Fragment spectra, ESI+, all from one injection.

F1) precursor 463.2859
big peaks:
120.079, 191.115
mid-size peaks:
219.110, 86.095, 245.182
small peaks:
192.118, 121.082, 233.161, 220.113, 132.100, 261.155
C24H39N4O5+; most likely C24H38N4O5 as [M+H]+. No structure assigned. Likely class: Polypeptides. This scan alone may not settle the call. Confidence 0.89. Retention time: 4.0 min.
Chance of each structure for C24H38N4O5 [M+H]+: CC(C)CC(NC(=O)C(CC(C)C)NC(=O)C(Cc1ccccc1)NC(=O)C(C)N)C(=O)O (in silico), p=0.07 | CCC(C)C(NC(=O)C(CC(C)C)NC(=O)C(Cc1ccccc1)NC(=O)C(C)N)C(=O)O (in silico), p=0.03 | not listed, p=0.90
Peak formulas, by exact mass: 86.095 C5H12N+ | 120.079 C8H10N+ | 233.161 C9H21N4O3+

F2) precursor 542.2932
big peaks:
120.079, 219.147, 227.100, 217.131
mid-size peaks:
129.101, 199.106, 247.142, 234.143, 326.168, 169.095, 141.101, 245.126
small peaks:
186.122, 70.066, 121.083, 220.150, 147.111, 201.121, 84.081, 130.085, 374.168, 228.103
Low-mass fragments fit 147.111 C6H15N2O2+, 84.081 C5H10N+, 70.066 C4H8N+. Retention time: 3.7 min.

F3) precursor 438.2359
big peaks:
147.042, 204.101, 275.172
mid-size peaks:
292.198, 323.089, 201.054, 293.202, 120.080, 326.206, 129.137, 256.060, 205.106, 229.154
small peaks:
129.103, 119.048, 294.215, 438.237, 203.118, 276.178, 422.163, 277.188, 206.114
[M+H]+ of C25H31N3O4, probably Dicoumaroyl Spermidine, O=C(C=Cc1ccc(O)cc1)NCCCCNCCCNC(=O)C=Cc1ccc(O)cc1. Confidence 0.74. Retention time: 3.3 min.
Chance of each structure for C25H31N3O4 [M+H]+: Dicoumaroyl Spermidine, O=C(C=Cc1ccc(O)cc1)NCCCCNCCCNC(=O)C=Cc1ccc(O)cc1, p=0.74 | O=C1CC(c2ccc(O)cc2)NCCCN(C(=O)C=Cc2ccc(O)cc2)CCCCN1, p=0.07 | not listed, p=0.19
Peak formulas, by exact mass: 119.048 C8H7O+ (*C=Cc1ccc(O)cc1) | 120.080 C8H10N+ | 129.103 C6H13N2O+ | 129.137 C7H17N2+ | 201.054 C12H9O3+ | 203.118 C12H15N2O+ | 204.101 C12H14NO2+ (*CCCNC(=O)C=Cc1ccc(O)cc1) | 206.114 C7H16N3O4+ | 229.154 C11H21N2O3+ | 256.060 C14H10NO4+ (C11H22N2 lost) | 275.172 C16H23N2O2+ (C9H9NO2 lost) | 277.188 C16H25N2O2+ (C9H7NO2 lost) | 292.198 C16H26N3O2+ (C9H6O2 lost) | 293.202 C20H25N2+ (C5H7NO4 lost) | 438.237 C25H32N3O4+ precursor

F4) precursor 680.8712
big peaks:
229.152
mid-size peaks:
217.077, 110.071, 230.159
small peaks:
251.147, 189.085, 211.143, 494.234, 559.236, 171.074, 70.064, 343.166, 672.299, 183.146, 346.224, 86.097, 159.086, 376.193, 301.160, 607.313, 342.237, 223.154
Low-mass fragments fit 86.097 C5H12N+, 70.064 C4H8N+. Retention time: 4.3 min.

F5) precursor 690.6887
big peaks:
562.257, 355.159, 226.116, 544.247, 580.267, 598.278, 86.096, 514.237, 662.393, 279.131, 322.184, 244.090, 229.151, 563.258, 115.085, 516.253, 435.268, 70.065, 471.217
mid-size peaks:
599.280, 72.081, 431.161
Low-mass fragments fit 115.085 C5H11N2O+, 86.096 C5H12N+, 72.081 C4H10N+, 70.065 C4H8N+. Retention time: 4.1 min.

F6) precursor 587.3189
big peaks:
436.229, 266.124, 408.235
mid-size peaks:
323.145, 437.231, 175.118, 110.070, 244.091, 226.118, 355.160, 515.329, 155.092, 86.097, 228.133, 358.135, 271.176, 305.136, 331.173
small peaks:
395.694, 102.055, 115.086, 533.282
Low-mass fragments fit 115.086 C5H11N2O+, 102.055 C4H8NO2+, 86.097 C5H12N+. Retention time: 3.6 min.

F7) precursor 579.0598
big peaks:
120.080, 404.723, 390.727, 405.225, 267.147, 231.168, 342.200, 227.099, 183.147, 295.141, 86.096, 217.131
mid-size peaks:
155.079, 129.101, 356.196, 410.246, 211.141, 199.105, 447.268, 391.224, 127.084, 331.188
Low-mass fragments fit 86.096 C5H12N+. Retention time: 4.1 min.

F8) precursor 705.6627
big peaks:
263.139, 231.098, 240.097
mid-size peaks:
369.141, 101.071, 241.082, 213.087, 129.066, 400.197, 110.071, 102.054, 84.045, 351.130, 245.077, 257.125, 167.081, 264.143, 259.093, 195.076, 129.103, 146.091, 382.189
Low-mass fragments fit 102.054 C4H8NO2+, 101.071 C4H9N2O+, 84.045 C4H6NO+. Retention time: 3.4 min.

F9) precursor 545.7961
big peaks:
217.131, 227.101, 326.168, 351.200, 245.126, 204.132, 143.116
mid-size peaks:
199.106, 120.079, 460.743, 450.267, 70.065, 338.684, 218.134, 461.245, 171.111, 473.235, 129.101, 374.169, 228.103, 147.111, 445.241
Low-mass fragments fit 147.111 C6H15N2O2+, 70.065 C4H8N+. Retention time: 3.7 min.

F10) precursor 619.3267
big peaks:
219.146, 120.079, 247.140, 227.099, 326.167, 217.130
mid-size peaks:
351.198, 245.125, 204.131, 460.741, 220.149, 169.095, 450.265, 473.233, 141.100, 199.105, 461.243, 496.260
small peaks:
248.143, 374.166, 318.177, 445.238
Ion formula probably C33H43N6O6+. Confidence 0.69. Retention time: 4.0 min.
Peak formulas, by exact mass: 120.079 C8H10N+ | 227.099 C5H15N4O6+ | 245.125 C9H17N4O4+ | 374.166 C19H24N3O5+

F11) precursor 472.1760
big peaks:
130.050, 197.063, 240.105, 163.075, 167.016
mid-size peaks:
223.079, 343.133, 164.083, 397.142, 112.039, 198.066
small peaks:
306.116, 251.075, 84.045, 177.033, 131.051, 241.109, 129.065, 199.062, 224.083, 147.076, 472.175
C20H30N3O8S+; most likely C20H29N3O8S as [M+H]+. No structure assigned. This scan alone may not settle the call. Confidence 0.91. Retention time: 3.5 min.
Chance of each structure for C20H29N3O8S [M+H]+: CC(C)(C)c1cc(O)c(SCC(NC(=O)CCC(N)C(=O)O)C(=O)NCC(=O)O)cc1O, p=0.11 | not listed, p=0.89
Peak formulas, by exact mass: 84.045 C4H6NO+ | 112.039 C5H6NO2+ | 129.065 C5H9N2O2+ | 130.050 C5H8NO3+ | 163.075 C10H11O2+ | 343.133 C15H23N2O5S+ (C5H7NO3 lost) | 397.142 C18H25N2O6S+ (C2H5NO2 lost) | 472.175 C20H30N3O8S+ precursor

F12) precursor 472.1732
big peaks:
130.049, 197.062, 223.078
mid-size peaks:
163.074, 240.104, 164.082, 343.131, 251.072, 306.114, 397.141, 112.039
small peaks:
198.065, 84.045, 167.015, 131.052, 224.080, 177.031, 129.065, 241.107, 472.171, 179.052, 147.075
[M+H]+ of C20H29N3O8S; a weak lead is CC(C)(C)c1cc(O)c(SCC(NC(=O)CCC(N)C(=O)O)C(=O)NCC(=O)O)cc1O or something close to it. Likely class: Carboxylic acids and derivatives. Confidence 0.51. Retention time: 3.6 min.
Chance of each structure for C20H29N3O8S [M+H]+: CC(C)(C)c1cc(O)c(SCC(NC(=O)CCC(N)C(=O)O)C(=O)NCC(=O)O)cc1O, p=0.12 | not listed, p=0.88
Peak formulas, by exact mass: 84.045 C4H6NO+ | 112.039 C5H6NO2+ | 129.065 C5H9N2O2+ | 130.049 C5H8NO3+ | 163.074 C10H11O2+ | 164.082 C8H10N3O+ | 167.015 C8H7O2S+ | 197.062 C10H13O2S+ | 223.078 C12H15O2S+ | 240.104 C12H18NO2S+ | 343.131 C15H23N2O5S+ (C5H7NO3 lost) | 397.141 C18H25N2O6S+ (C2H5NO2 lost) | 472.171 C20H30N3O8S+ precursor

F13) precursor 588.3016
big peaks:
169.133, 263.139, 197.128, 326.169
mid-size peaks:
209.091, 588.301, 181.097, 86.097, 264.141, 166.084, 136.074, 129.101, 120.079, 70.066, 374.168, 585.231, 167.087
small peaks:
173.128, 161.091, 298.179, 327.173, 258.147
Likely CC(C)C(NC(=O)C1CCCN1)C(=O)NC(CCC(=O)O)C(=O)N1CCCC1C(=O)NC(Cc1ccccc1)C(=O)O or a close isomer (C29H41N5O8, [M+H]+). Likely class: Polypeptides. Confidence 0.77. Retention time: 3.3 min.
Chance of each structure for C29H41N5O8 [M+H]+: CC(C)C(NC(=O)C1CCCN1)C(=O)NC(CCC(=O)O)C(=O)N1CCCC1C(=O)NC(Cc1ccccc1)C(=O)O, p=0.77 | not listed, p=0.23
Peak formulas, by exact mass: 70.066 C4H8N+ | 86.097 C5H12N+ | 120.079 C8H10N+ | 129.101 C6H13N2O+ | 136.074 C8H10NO+ | 161.091 C6H13N2O3+ | 169.133 C9H17N2O+ | 173.128 C8H17N2O2+ | 181.097 C9H13N2O2+ | 197.128 C10H17N2O2+ | 209.091 C10H13N2O3+ | 263.139 C14H19N2O3+ | 298.179 C19H24NO2+ | 588.301 C29H42N5O8+ precursor

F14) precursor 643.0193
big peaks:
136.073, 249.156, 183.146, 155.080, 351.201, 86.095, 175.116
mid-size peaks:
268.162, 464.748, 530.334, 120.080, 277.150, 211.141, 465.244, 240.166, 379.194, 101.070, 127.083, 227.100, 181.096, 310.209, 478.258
Low-mass fragments fit 101.070 C4H9N2O+, 86.095 C5H12N+. Retention time: 3.8 min.

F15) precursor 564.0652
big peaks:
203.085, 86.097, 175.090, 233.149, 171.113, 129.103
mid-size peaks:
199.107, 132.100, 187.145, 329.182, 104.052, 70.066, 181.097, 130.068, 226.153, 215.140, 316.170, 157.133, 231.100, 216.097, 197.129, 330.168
Low-mass fragments fit 86.097 C5H12N+, 70.066 C4H8N+. Retention time: 3.4 min.

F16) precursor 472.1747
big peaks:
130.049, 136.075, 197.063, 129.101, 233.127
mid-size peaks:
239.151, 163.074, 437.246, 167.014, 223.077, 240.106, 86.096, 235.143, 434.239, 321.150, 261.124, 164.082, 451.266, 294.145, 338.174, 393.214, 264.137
C20H30N3O8S+; most likely C20H29N3O8S as [M+H]+. No structure assigned. Likely class: Carboxylic acids and derivatives. This scan alone may not settle the call. Confidence 0.92. Retention time: 3.6 min.
Chance of each structure for C20H29N3O8S [M+H]+: CC(C)(C)c1cc(O)c(SCC(NC(=O)CCC(N)C(=O)O)C(=O)NCC(=O)O)cc1O, p=0.11 | not listed, p=0.89
Peak formulas, by exact mass: 86.096 C5H12N+ | 129.101 C6H13N2O+ | 130.049 C5H8NO3+ | 136.075 C8H10NO+ | 163.074 C10H11O2+ | 164.082 C8H10N3O+ | 233.127 C13H17N2O2+ | 235.143 C13H19N2O2+

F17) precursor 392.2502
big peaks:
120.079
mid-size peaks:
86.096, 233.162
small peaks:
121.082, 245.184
C21H34N3O4+; most likely C21H33N3O4 as [M+H]+. No structure assigned. This scan alone may not settle the call. Confidence 0.84. Retention time: 3.8 min.
Chance of each structure for C21H33N3O4 [M+H]+: Phe-Ile-Ile, CCC(C)C(NC(=O)C(NC(=O)C(N)Cc1ccccc1)C(C)CC)C(=O)O, p=0.06 | Phe-Leu-Ile, CCC(C)C(NC(=O)C(CC(C)C)NC(=O)C(N)Cc1ccccc1)C(=O)O, p=0.04 | Ile-Phe-Ile, CCC(C)C(N)C(=O)NC(Cc1ccccc1)C(=O)NC(C(=O)O)C(C)CC, p=0.03 | not listed, p=0.87
Peak formulas, by exact mass: 86.096 C5H12N+ | 120.079 C8H10N+ | 245.184 C12H25N2O3+ (C9H9NO lost)

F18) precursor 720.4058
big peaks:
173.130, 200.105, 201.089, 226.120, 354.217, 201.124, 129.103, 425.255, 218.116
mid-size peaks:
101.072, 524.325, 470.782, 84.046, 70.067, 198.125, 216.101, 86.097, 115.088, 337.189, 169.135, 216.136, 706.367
Low-mass fragments fit 115.088 C5H11N2O+, 101.072 C4H9N2O+, 86.097 C5H12N+, 84.046 C4H6NO+, 70.067 C4H8N+. Retention time: 3.5 min.

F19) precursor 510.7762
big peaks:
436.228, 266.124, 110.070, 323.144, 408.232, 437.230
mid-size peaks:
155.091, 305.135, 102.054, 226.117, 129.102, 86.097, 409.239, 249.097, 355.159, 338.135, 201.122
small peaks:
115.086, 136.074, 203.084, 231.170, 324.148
Low-mass fragments fit 115.086 C5H11N2O+, 102.054 C4H8NO2+, 86.097 C5H12N+. Retention time: 3.3 min.

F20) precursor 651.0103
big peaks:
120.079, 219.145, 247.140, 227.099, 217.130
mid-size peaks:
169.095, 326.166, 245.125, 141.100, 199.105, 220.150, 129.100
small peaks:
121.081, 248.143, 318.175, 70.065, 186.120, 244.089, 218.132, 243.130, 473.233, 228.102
Low-mass fragments fit 70.065 C4H8N+. Retention time: 4.0 min.

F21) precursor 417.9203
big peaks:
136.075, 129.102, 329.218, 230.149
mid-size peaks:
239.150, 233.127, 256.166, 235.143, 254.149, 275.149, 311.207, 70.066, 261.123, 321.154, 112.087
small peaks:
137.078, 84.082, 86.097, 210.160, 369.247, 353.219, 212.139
Low-mass fragments fit 86.097 C5H12N+, 84.082 C5H10N+, 70.066 C4H8N+. Retention time: 3.6 min.

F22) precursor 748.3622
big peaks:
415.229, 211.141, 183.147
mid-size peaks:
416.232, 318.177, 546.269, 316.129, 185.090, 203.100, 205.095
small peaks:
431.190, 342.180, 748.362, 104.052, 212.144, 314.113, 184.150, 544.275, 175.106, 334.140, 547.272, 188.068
[M+H]+ of C35H53N7O9S; a weak lead is CSCCC(NC(=O)C(NC(=O)C(N)C(C)O)C(C)O)C(=O)N1CCCC1C(=O)NC(CC(C)C)C(=O)NC(Cc1c[nH]c2ccccc12)C(=O)O or something close to it. Confidence 0.56. Retention time: 3.9 min.
Chance of each structure for C35H53N7O9S [M+H]+: CSCCC(NC(=O)C(NC(=O)C(N)C(C)O)C(C)O)C(=O)N1CCCC1C(=O)NC(CC(C)C)C(=O)NC(Cc1c[nH]c2ccccc12)C(=O)O, p=0.56 | CCC(C)C(NC(=O)C1CCCN1C(=O)C(CCSC)NC(=O)C(NC(=O)C(N)C(C)O)C(C)O)C(=O)NC(Cc1c[nH]c2ccccc12)C(=O)O (in silico), p=0.05 | not listed, p=0.39
Peak formulas, by exact mass: 104.052 C4H10NS+ | 175.106 C7H15N2O3+ | 748.362 C35H54N7O9S+ precursor

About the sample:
Source: Mus musculus
Mass spectrometer: impact
Sample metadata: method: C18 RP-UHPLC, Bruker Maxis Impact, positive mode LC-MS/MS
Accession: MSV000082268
